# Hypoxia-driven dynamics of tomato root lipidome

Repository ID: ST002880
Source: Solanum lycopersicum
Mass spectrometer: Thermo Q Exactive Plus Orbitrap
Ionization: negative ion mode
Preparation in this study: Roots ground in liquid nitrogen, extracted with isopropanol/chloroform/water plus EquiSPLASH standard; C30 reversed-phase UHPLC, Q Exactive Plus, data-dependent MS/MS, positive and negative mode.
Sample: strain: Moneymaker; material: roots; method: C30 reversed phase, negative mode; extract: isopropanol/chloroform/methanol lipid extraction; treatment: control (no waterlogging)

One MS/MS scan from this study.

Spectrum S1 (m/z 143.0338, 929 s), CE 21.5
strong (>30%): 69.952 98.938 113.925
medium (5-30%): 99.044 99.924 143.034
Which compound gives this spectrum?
Reads as inorganic or metal-containing ion. This scan alone may not settle the call. Estimated probability 0.78. The spectrum may be mixed.
